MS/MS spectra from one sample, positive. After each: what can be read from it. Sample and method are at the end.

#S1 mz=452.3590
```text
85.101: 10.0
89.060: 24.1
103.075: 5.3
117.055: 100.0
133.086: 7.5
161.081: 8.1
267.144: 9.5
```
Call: Low-mass fragments fit 161.081 C7H13O4+, 133.086 C6H13O3+, 117.055 C5H9O3+, 103.075 C5H11O2+, 89.060 C4H9O2+, 85.101 C6H13+. Often a marker: 89.060 (polyethylene glycol unit); isomers are possible. Elutes at 11.1 min.

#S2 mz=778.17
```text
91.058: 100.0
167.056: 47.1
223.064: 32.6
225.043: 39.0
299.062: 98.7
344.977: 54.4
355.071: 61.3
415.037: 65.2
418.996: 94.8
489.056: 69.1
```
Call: Reads as siloxane background ion. Elutes at 11.8 min.

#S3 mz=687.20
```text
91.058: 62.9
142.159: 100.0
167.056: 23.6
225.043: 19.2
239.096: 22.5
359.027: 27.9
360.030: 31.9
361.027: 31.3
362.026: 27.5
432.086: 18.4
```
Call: Low-mass fragments fit 142.159 C9H20N+. Elutes at 11.6 min.

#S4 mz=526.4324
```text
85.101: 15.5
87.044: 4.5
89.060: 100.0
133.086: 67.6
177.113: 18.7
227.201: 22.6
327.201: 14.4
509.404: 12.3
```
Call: Low-mass fragments fit 133.086 C6H13O3+, 89.060 C4H9O2+, 85.101 C6H13+. Often a marker: 133.086 (polyethylene glycol unit), 89.060 (polyethylene glycol unit); isomers are possible. Elutes at 11.1 min.

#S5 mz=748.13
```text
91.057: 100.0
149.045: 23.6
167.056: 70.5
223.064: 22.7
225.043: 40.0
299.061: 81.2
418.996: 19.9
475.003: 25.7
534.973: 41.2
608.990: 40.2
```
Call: Reads as siloxane background ion. Elutes at 11.6 min.

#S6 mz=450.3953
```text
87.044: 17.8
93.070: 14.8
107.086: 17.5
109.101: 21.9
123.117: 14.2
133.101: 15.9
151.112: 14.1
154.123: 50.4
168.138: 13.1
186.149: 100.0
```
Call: Low-mass fragments fit 168.138 C10H18NO+, 154.123 C9H16NO+, 151.112 C10H15O+, 133.101 C10H13+, 123.117 C9H15+, 109.101 C8H13+, 107.086 C8H11+, 93.070 C7H9+, 87.044 C4H7O2+. Elutes at 11.6 min.

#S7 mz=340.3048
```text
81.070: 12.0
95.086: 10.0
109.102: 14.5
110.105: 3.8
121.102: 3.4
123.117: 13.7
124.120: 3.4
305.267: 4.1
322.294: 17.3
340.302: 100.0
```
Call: Ion C20H39N2O2+, likely [M+H]+ of C20H38N2O2; structure open. What was isolated is the M+1 isotope of that ion. Elutes at 11.3 min.

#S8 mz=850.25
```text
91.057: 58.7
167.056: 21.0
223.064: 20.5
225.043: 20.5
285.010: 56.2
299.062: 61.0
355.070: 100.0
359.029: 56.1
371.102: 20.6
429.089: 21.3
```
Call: Reads as siloxane background ion. Elutes at 11.6 min.

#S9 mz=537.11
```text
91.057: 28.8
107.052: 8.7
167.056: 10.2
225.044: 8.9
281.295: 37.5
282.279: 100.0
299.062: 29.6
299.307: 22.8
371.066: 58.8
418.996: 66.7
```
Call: No annotation. Elutes at 11.4 min.

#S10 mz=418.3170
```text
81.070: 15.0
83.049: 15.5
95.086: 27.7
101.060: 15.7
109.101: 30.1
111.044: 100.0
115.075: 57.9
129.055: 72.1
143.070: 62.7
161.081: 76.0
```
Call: Low-mass fragments fit 161.081 C7H13O4+, 143.070 C7H11O3+, 129.055 C6H9O3+, 115.075 C6H11O2+, 111.044 C6H7O2+, 109.101 C8H13+, 101.060 C5H9O2+, 95.086 C7H11+, 83.049 C5H7O+, 81.070 C6H9+. Elutes at 11.1 min.

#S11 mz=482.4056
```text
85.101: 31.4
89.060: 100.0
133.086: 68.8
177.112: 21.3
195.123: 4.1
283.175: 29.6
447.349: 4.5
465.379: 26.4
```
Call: Low-mass fragments fit 133.086 C6H13O3+, 89.060 C4H9O2+, 85.101 C6H13+. Often a marker: 133.086 (polyethylene glycol unit), 89.060 (polyethylene glycol unit); isomers are possible. Elutes at 10.8 min.

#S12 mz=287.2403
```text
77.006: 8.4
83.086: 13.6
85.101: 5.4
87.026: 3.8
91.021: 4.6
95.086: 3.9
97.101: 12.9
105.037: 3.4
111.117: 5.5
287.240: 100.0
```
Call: Low-mass fragments fit 111.117 C8H15+, 97.101 C7H13+, 85.101 C6H13+, 83.086 C6H11+. Elutes at 11.0 min.

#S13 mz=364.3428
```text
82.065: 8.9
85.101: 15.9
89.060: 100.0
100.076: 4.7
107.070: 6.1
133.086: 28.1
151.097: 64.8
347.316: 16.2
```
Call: Low-mass fragments fit 151.097 C6H15O4+, 133.086 C6H13O3+, 107.070 C4H11O3+, 89.060 C4H9O2+, 85.101 C6H13+, 82.065 C5H8N+. Often a marker: 133.086 (polyethylene glycol unit), 89.060 (polyethylene glycol unit); isomers are possible. Elutes at 11.3 min.

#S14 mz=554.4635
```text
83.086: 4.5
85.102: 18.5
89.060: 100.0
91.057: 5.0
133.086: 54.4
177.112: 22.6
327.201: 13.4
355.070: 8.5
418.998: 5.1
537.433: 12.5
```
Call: Low-mass fragments fit 133.086 C6H13O3+, 89.060 C4H9O2+, 85.102 C6H13+. Often a marker: 133.086 (polyethylene glycol unit), 89.060 (polyethylene glycol unit); isomers are possible. Elutes at 11.6 min.

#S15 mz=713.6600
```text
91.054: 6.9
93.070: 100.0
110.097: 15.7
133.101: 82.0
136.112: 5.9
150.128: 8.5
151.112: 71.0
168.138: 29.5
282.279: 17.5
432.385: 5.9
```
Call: Low-mass fragments fit 168.138 C10H18NO+, 151.112 C10H15O+, 150.128 C10H16N+, 136.112 C9H14N+, 133.101 C10H13+, 110.097 C7H12N+, 93.070 C7H9+, 91.054 C7H7+. Elutes at 11.6 min.

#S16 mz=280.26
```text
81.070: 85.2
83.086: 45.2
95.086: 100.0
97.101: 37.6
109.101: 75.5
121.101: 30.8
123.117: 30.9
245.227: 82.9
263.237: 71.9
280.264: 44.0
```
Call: No confident match or formula. Elutes at 11.2 min.

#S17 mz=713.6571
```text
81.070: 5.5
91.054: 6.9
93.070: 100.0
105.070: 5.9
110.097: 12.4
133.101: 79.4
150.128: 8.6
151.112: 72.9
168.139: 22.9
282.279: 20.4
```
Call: Low-mass fragments fit 168.139 C10H18NO+, 151.112 C10H15O+, 150.128 C10H16N+, 133.101 C10H13+, 110.097 C7H12N+, 105.070 C8H9+, 93.070 C7H9+, 91.054 C7H7+, 81.070 C6H9+. Elutes at 11.1 min.

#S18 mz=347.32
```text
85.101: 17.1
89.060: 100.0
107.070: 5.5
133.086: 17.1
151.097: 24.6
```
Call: Low-mass fragments fit 133.086 C6H13O3+, 107.070 C4H11O3+, 89.060 C4H9O2+, 85.101 C6H13+. Often a marker: 133.086 (polyethylene glycol unit), 89.060 (polyethylene glycol unit); isomers are possible. Elutes at 11.3 min.

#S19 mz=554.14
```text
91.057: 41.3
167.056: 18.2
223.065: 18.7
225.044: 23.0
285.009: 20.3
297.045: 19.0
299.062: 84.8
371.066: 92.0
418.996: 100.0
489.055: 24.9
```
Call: Reads as siloxane background ion. Elutes at 11.4 min.

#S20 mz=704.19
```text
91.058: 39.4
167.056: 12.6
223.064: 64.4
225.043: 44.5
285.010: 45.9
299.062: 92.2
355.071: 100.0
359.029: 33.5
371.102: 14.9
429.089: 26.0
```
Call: Reads as siloxane background ion. Elutes at 11.2 min.

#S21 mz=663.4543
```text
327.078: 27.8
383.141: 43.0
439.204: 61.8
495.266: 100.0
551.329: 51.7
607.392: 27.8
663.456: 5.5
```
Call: Unknown. Elutes at 10.9 min.

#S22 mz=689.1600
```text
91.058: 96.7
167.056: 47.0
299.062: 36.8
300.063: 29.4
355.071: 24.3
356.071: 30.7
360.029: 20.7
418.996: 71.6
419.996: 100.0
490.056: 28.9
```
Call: Not annotated. Elutes at 11.5 min.

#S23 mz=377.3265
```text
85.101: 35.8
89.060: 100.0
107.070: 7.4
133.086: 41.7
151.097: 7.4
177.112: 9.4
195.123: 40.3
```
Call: Low-mass fragments fit 151.097 C6H15O4+, 133.086 C6H13O3+, 107.070 C4H11O3+, 89.060 C4H9O2+, 85.101 C6H13+. Often a marker: 133.086 (polyethylene glycol unit), 89.060 (polyethylene glycol unit); isomers are possible. Elutes at 10.9 min.

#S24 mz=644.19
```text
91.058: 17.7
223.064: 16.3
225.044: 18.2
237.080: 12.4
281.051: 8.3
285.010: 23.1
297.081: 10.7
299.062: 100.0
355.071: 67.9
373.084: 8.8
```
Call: Reads as siloxane background ion. Elutes at 11.3 min.

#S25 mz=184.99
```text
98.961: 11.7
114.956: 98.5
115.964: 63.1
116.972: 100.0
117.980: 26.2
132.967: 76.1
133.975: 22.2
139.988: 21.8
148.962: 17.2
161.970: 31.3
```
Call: Reads as inorganic or metal-containing ion. Elutes at 11.7 min.

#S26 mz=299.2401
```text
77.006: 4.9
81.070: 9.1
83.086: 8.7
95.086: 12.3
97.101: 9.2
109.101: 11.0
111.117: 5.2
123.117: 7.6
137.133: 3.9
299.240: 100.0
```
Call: Low-mass fragments fit 137.133 C10H17+, 123.117 C9H15+, 111.117 C8H15+, 109.101 C8H13+, 97.101 C7H13+, 95.086 C7H11+, 83.086 C6H11+, 81.070 C6H9+. Elutes at 11.0 min.

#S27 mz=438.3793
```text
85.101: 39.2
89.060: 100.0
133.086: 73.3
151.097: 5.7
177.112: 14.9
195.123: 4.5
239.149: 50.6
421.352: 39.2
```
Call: Low-mass fragments fit 151.097 C6H15O4+, 133.086 C6H13O3+, 89.060 C4H9O2+, 85.101 C6H13+. Often a marker: 133.086 (polyethylene glycol unit), 89.060 (polyethylene glycol unit); isomers are possible. Elutes at 10.8 min.

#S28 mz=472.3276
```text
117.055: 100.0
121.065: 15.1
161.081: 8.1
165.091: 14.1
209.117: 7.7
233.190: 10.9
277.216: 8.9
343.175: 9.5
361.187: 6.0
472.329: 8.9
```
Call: Low-mass fragments fit 165.091 C10H13O2+, 161.081 C7H13O4+, 121.065 C8H9O+, 117.055 C5H9O3+. Elutes at 10.8 min.

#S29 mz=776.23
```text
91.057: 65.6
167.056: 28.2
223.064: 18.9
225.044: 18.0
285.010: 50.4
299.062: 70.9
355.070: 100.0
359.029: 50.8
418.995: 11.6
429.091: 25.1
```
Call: Reads as siloxane background ion. Elutes at 11.7 min.

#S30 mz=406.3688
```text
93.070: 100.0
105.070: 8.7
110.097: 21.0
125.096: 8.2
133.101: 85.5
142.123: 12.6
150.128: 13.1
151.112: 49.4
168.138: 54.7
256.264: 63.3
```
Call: Low-mass fragments fit 168.138 C10H18NO+, 151.112 C10H15O+, 150.128 C10H16N+, 133.101 C10H13+, 125.096 C8H13O+, 110.097 C7H12N+, 105.070 C8H9+, 93.070 C7H9+. Elutes at 11.7 min.

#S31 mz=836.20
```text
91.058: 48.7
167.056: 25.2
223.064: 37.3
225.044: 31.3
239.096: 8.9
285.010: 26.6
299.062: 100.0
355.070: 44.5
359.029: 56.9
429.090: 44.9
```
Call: Reads as siloxane background ion. Elutes at 11.3 min.

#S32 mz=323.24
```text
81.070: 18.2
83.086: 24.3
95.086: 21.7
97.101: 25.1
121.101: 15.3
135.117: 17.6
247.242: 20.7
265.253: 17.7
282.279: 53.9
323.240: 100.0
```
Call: Low-mass fragments fit 135.117 C10H15+, 121.101 C9H13+, 97.101 C7H13+, 95.086 C7H11+, 83.086 C6H11+, 81.070 C6H9+. Elutes at 11.2 min.

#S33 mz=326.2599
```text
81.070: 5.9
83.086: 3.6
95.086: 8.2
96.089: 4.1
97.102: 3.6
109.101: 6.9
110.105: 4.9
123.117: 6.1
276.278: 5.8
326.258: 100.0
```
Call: Low-mass fragments fit 123.117 C9H15+, 109.101 C8H13+, 97.102 C7H13+, 95.086 C7H11+, 83.086 C6H11+, 81.070 C6H9+. Elutes at 11.2 min.

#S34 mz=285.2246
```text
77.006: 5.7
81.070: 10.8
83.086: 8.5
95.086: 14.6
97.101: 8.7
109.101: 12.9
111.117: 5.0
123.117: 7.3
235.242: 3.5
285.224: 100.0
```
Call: Low-mass fragments fit 123.117 C9H15+, 111.117 C8H15+, 109.101 C8H13+, 97.101 C7H13+, 95.086 C7H11+, 83.086 C6H11+, 81.070 C6H9+. Elutes at 10.9 min.

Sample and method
Organism listed for the study: Coral reef
Sample: setting: coral reef, Mo'orea (mesocosm incubation); material: seawater exudate (dissolved organic matter)
Title: IIN - Coral Reef Metabolites Moorea
